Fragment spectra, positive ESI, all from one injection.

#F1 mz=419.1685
strong (>30%): 330.109 [C18H18O6+•] 315.086 [C17H15O6+ (loss of C5H12O2)] 167.070 [C9H11O3+] 331.113
medium (5-30%): 217.086 [C13H13O3+] 205.086 [C12H13O3+] 173.060 [C11H9O2+] 316.090 247.096 [C14H15O4+ (loss of C8H12O4)] 383.149 [C22H23O6+ (loss of 2 H2O)] 351.122 [C21H19O5+ (loss of CH8O3)] 343.117 [C19H19O6+ (loss of C3H8O2)] 107.050 [C7H7O+] 168.074 181.052 159.081 [C11H11O+] 145.065 [C10H9O+] 187.076 [C12H11O2+] 291.106 125.096 [C8H13O+] 99.045 [C5H7O2+] 83.050
Assignment: [M+H]+ of C22H26O8; probably syringaresinol, COc1cc(C2OCC3C(c4cc(OC)c(O)c(OC)c4)OCC23)cc(OC)c1O or a near isomer. Confidence 0.79. Elutes at 3.3 min.
Structure candidates for C22H26O8 [M+H]+, most likely first: 33% syringaresinol, COc1cc(C2OCC3C(c4cc(OC)c(O)c(OC)c4)OCC23)cc(OC)c1O; 67% something else

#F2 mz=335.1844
strong (>30%): 335.183 [C17H28NaO5+ precursor]
medium (5-30%): 123.081 [C8H11O+] 107.086 [C8H11+] 93.070 [C7H9+] 99.044 [C5H7O2+] 119.086 [C9H11+] 125.096 [C8H13O+] 133.101 [C10H13+] 95.086 [C7H11+] 105.070 [C8H9+] 121.065 [C8H9O+] 95.050 [C6H7O+] 149.096 [C10H13O+ (loss of C7H15NaO4)] 85.065 [C5H9O+] 151.112 [C10H15O+ (loss of C7H13NaO4)] 111.081 [C7H11O+] 109.065 [C7H9O+] 145.103 81.071 135.081 [C9H11O+] 121.103 97.066
Assignment: Ion formula probably C17H28NaO5+. A better scan would help confirm this. Confidence 0.86. Elutes at 3.4 min.

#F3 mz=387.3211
strong (>30%): 284.258 [C17H34NO2+ (loss of C4H9NO2)]
medium (5-30%): 285.262 266.248 [C17H32NO+ (loss of C4H11NO3)] 83.086 [C6H11+] 167.070 [C9H11O3+] 137.060 [C8H9O2+] 111.081 [C7H11O+] 337.107 175.099 125.096 [C8H13O+] 191.070 95.086 [C7H11+] 81.070 [C6H9+] 93.070 [C7H9+] 76.076 [C3H10NO+] 107.086 [C8H11+] 305.080 119.086 [C9H11+]
weak (<5%): 109.102 [C8H13+] 319.096 97.065 [C6H9O+] 145.101 [C11H13+]
Assignment: Likely formula C21H42N2O4 ([M+H]+, ion C21H43N2O4+). Confidence 0.81. Elutes at 3.5 min.

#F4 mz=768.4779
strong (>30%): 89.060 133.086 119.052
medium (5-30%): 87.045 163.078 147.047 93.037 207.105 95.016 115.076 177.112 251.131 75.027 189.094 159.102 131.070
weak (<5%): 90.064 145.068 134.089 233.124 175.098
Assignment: Small ions: 159.102 C8H15O3+, 133.086 C6H13O3+, 131.070 C6H11O3+, 115.076 C6H11O2+, 89.060 C4H9O2+, 87.045 C4H7O2+. Possible markers: 133.086 (polyethylene glycol unit), 89.060 (polyethylene glycol unit). Formula: undetermined. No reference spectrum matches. Elutes at 3.4 min.

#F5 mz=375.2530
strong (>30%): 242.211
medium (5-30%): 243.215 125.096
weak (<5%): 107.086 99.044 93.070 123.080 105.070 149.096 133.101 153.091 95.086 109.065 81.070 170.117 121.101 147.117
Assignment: Ion formula probably C23H35O4+. This ion alone may not settle the call. Some main peaks are unassigned, so the spectrum may be mixed. Elutes at 3.5 min.

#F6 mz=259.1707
strong (>30%): 259.169 [C17H23O2+ precursor] 105.070 [C8H9+ (loss of C9H14O2)] 107.086 [C8H11+ (loss of C9H12O2)] 81.070 [C6H9+ (loss of C11H14O2)] 95.086 [C7H11+ (loss of C10H12O2)] 241.157 93.070 [C7H9+ (loss of C10H14O2)] 149.096 [C10H13O+ (loss of C7H10O)] 133.101 [C10H13+ (loss of C7H10O2)] 157.101 [C12H13+ (loss of C5H10O2)] 145.101 [C11H13+ (loss of C6H10O2)] 131.086 [C10H11+ (loss of C7H12O2)] 109.102 [C8H13+ (loss of C9H10O2)] 147.117 [C11H15+ (loss of C6H8O2)] 159.117 [C12H15+ (loss of C5H8O2)] 143.086 [C11H11+ (loss of C6H12O2)] 135.081 [C9H11O+ (loss of C8H12O)] 119.086 [C9H11+ (loss of C8H12O2)] 109.065 [C7H9O+ (loss of C10H14O)] 198.152 135.117 [C10H15+ (loss of C7H8O2)] 95.050 [C6H7O+ (loss of C11H16O)]
Assignment: Ion formula probably C17H23O2+. Confidence 0.80. Elutes at 3.4 min.

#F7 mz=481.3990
strong (>30%): 481.399 [C28H53N2O4+ precursor] 140.143 [C9H18N+]
medium (5-30%): 342.263 [C19H36NO4+ (loss of C9H17N)] 123.117 [C9H15+] 107.050 [C7H7O+] 81.070 [C6H9+] 137.060 [C8H9O2+] 84.081 [C5H10N+ tetrahydropyridinium (piperidine type)]
weak (<5%): 141.148 107.087 93.071 99.045 95.087 95.051 108.054 284.177 123.082 109.066 121.103 125.098 145.103 447.355
Assignment: Likely Bis(2,2,6,6-tetramethyl-4-piperidyl)sebacate, CC1(C)CC(OC(=O)CCCCCCCCC(=O)OC2CC(C)(C)NC(C)(C)C2)CC(C)(C)N1 (C28H52N2O4, [M+H]+). Class: Fatty Acyls. A better scan would help confirm this. Confidence 0.70. Elutes at 3.4 min.
Structure candidates for C28H52N2O4 [M+H]+, most likely first: 70% Bis(2,2,6,6-tetramethyl-4-piperidyl)sebacate, CC1(C)CC(OC(=O)CCCCCCCCC(=O)OC2CC(C)(C)NC(C)(C)C2)CC(C)(C)N1; 30% something else

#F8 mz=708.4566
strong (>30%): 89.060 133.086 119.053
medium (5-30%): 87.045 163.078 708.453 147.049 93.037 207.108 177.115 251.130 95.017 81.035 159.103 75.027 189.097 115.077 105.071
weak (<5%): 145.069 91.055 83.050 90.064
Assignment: Small ions: 133.086 C6H13O3+, 89.060 C4H9O2+, 87.045 C4H7O2+. Possible markers: 133.086 (polyethylene glycol unit), 89.060 (polyethylene glycol unit). Formula: undetermined. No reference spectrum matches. Elutes at 3.3 min.

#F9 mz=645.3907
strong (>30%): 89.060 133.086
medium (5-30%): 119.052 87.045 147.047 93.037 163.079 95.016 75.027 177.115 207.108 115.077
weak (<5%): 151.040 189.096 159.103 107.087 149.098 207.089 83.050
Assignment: Small ions: 133.086 C6H13O3+, 89.060 C4H9O2+, 87.045 C4H7O2+. Possible markers: 133.086 (polyethylene glycol unit), 89.060 (polyethylene glycol unit). Formula: undetermined. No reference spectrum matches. Elutes at 3.3 min.

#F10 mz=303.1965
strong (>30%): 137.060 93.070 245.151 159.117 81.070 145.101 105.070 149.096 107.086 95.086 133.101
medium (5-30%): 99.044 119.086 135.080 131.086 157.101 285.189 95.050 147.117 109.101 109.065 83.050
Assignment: Small ions: 159.117 C12H15+, 157.101 C12H13+, 149.096 C10H13O+, 147.117 C11H15+, 145.101 C11H13+, 135.080 C9H11O+, 133.101 C10H13+, 131.086 C10H11+, 119.086 C9H11+, 109.101 C8H13+, 109.065 C7H9O+, 107.086 C8H11+, 105.070 C8H9+, 99.044 C5H7O2+, 95.086 C7H11+, 95.050 C6H7O+, 93.070 C7H9+, 83.050 C5H7O+, 81.070 C6H9+. Formula: undetermined. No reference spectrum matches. Elutes at 3.5 min.

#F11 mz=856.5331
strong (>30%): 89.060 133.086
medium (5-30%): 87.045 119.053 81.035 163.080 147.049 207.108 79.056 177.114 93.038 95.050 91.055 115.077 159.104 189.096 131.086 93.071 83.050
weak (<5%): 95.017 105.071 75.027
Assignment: Small ions: 133.086 C6H13O3+, 89.060 C4H9O2+, 87.045 C4H7O2+. Possible markers: 133.086 (polyethylene glycol unit), 89.060 (polyethylene glycol unit). Formula: undetermined. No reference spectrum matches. Elutes at 3.5 min.

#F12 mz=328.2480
strong (>30%): 98.985 209.117 76.040 [C2H6NO2+] 295.190 95.086 [C7H11+]
medium (5-30%): 310.237 [C18H32NO3+ (loss of H2O)] 81.070 [C6H9+] 109.101 [C8H13+] 121.101 [C9H13+] 107.087 135.117 [C10H15+ (loss of C8H19NO4)] 93.070 [C7H9+] 119.086 [C9H11+] 277.179 123.081 [C8H11O+] 282.181 147.117 [C11H15+ (loss of C7H19NO4)] 125.060 [C7H9O2+] 163.112 [C11H15O+ (loss of C7H19NO3)] 174.992 145.101 [C11H13+ (loss of C7H21NO4)] 91.055 [C7H7+]
Assignment: Ion formula probably C18H34NO4+. Class: Carboxylic acids and derivatives. Confidence 0.80. Elutes at 3.5 min.

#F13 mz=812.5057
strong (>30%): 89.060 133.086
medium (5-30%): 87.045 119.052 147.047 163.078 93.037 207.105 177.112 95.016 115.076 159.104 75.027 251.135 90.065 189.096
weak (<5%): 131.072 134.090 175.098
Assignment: Small ions: 133.086 C6H13O3+, 115.076 C6H11O2+, 89.060 C4H9O2+, 87.045 C4H7O2+. Possible markers: 133.086 (polyethylene glycol unit), 89.060 (polyethylene glycol unit). Formula: undetermined. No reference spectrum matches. Elutes at 3.4 min.

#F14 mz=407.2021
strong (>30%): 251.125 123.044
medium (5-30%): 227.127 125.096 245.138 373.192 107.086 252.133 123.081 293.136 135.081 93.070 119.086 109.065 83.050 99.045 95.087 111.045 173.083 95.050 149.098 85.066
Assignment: Small ions: 135.081 C9H11O+, 125.096 C8H13O+, 123.081 C8H11O+, 123.044 C7H7O2+, 119.086 C9H11+, 109.065 C7H9O+, 107.086 C8H11+, 93.070 C7H9+. Formula: undetermined. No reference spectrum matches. Elutes at 3.4 min.

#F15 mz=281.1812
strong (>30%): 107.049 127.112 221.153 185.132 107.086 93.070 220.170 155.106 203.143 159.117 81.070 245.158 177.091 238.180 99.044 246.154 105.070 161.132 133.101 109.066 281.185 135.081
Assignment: Small ions: 81.070 C6H9+. Formula: undetermined. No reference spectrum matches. Elutes at 3.4 min.

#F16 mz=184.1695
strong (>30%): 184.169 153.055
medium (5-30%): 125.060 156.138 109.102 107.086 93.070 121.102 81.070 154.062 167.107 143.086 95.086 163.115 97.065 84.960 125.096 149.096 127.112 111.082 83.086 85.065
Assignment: Ion formula C11H22NO+; adduct and structure open. Elutes at 3.5 min.

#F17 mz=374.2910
strong (>30%): 242.211 [C14H28NO2+ (loss of C6H12O3)] 311.221 [C18H31O4+ (loss of C2H9NO)] 293.211 [C18H29O3+ (loss of C2H11NO2)] 211.169 [C13H23O2+ (loss of C7H17NO3)] 125.096 [C8H13O+] 193.159 [C13H21O+ (loss of C7H19NO4)] 169.122 [C10H17O2+] 275.200 [C18H27O2+ (loss of C2H13NO3)] 374.291 [C20H40NO5+ precursor] 155.107 [C9H15O2+] 107.086 [C8H11+] 127.112 [C8H15O+]
medium (5-30%): 312.225 99.045 [C5H7O2+] 294.214 123.081 [C8H11O+] 95.050 [C6H7O+] 105.070 [C8H9+] 109.101 [C8H13+] 175.148 [C13H19+ (loss of C7H21NO5)] 189.130 85.065 [C5H9O+]
Assignment: Ion formula probably C20H40NO5+. A better scan would help confirm this. Confidence 0.58. Elutes at 3.5 min.

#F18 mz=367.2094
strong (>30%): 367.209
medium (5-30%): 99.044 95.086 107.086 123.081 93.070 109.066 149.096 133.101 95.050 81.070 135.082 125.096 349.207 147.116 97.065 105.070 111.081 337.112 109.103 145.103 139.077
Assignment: Small ions: 149.096 C10H13O+, 147.116 C11H15+, 133.101 C10H13+, 125.096 C8H13O+, 123.081 C8H11O+, 111.081 C7H11O+, 107.086 C8H11+, 105.070 C8H9+, 99.044 C5H7O2+, 97.065 C6H9O+, 95.086 C7H11+, 95.050 C6H7O+, 93.070 C7H9+, 81.070 C6H9+. Formula: undetermined. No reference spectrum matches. Elutes at 3.5 min.

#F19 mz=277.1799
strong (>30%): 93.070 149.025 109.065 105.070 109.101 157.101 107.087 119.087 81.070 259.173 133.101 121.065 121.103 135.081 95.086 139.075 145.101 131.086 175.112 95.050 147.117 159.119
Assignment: Small ions: 157.101 C12H13+, 147.117 C11H15+, 145.101 C11H13+, 135.081 C9H11O+, 133.101 C10H13+, 131.086 C10H11+, 121.065 C8H9O+, 109.101 C8H13+, 109.065 C7H9O+, 105.070 C8H9+, 95.086 C7H11+, 95.050 C6H7O+, 93.070 C7H9+, 81.070 C6H9+. Formula: undetermined. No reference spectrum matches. Elutes at 3.4 min.

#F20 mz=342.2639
strong (>30%): 342.264 [C19H36NO4+ precursor] 181.049
medium (5-30%): 123.117 [C9H15+] 140.143 [C9H18N+] 163.075 [C10H11O2+ (loss of C9H25NO2)] 81.071 [C6H9+] 95.086 [C7H11+] 105.034 [C7H5O+] 137.060 [C8H9O2+] 109.065 [C7H9O+] 325.142 166.062 [C9H10O3+•] 99.044 [C5H7O2+] 133.028 [C8H5O2+] 107.087 84.081 [C5H10N+]
weak (<5%): 125.096 [C8H13O+] 107.050 [C7H7O+] 75.045 [C3H7O2+] 121.103 95.051 83.050 [C5H7O+]
Assignment: Ion formula probably C19H36NO4+. Confidence 0.58. Elutes at 3.3 min.

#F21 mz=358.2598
strong (>30%): 209.117 295.190 [C17H27O4+ (loss of C2H9NO)] 254.211 [C15H28NO2+ (loss of C4H8O3)] 251.164 107.086 [C8H11+] 133.101 [C10H13+] 95.086 [C7H11+] 93.071 [C7H9+] 151.112 [C10H15O+]
medium (5-30%): 125.096 [C8H13O+] 256.227 [C15H30NO2+ (loss of C4H6O3)] 81.071 [C6H9+] 99.046 109.065 [C7H9O+] 83.050 [C5H7O+] 153.093 169.123 [C10H17O2+ (loss of C9H19NO3)] 123.081 [C8H11O+] 85.066 255.214 121.101 [C9H13+] 95.050 [C6H7O+]
Assignment: Ion formula probably C19H36NO5+. A better scan would help confirm this. Confidence 0.72. Elutes at 3.5 min.

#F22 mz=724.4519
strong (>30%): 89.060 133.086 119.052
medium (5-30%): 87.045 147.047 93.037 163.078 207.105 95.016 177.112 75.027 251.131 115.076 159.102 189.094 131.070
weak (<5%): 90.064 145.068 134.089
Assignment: Small ions: 159.102 C8H15O3+, 133.086 C6H13O3+, 131.070 C6H11O3+, 115.076 C6H11O2+, 89.060 C4H9O2+, 87.045 C4H7O2+. Possible markers: 133.086 (polyethylene glycol unit), 89.060 (polyethylene glycol unit). Formula: undetermined. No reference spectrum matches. Elutes at 3.3 min.

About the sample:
Listed for the study as a whole: Homo sapiens, environmental samples
Instrument: Orbitrap (Q-Exactive)
Study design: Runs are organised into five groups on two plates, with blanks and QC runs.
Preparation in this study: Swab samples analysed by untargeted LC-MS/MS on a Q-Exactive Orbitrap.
This injection: material: swab
